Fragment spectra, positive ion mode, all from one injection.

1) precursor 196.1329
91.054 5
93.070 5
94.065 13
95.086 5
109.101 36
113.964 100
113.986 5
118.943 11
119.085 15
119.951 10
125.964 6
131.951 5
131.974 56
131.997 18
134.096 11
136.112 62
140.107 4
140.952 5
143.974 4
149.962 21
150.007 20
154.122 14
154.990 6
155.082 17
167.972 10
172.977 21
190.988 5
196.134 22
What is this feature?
Peaks explained: 136.112 C9H14N+, 109.101 C8H13+. Composition C11H18NO2+; not identified further. Some main peaks are unassigned, so the spectrum may be mixed. Observed at 3.6 min.

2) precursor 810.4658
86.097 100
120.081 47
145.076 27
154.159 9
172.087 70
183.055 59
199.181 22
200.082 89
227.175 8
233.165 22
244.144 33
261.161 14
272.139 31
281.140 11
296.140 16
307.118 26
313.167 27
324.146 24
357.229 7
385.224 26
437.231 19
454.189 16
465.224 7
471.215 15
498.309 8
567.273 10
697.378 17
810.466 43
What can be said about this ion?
By mass alone: 154.159 C10H20N+, 145.076 C9H9N2+, 120.081 C8H10N+, 86.097 C5H12N+. Observed at 4.9 min.

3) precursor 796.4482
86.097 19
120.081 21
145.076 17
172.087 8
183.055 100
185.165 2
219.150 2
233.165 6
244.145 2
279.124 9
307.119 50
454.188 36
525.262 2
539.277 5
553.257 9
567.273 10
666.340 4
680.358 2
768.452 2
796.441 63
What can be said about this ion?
By mass alone: 145.076 C9H9N2+, 120.081 C8H10N+, 86.097 C5H12N+. Observed at 4.6 min.

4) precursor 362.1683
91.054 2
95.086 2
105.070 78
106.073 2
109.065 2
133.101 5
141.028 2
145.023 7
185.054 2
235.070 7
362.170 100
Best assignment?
By mass alone: 133.101 C10H13+, 105.070 C8H9+. Observed at 6.4 min.

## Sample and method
Source: Homo sapiens
Mass spectrometer: Q Exactive
Sample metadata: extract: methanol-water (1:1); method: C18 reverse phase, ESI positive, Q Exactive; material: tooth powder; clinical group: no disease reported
Study: phase2 1000 teeth
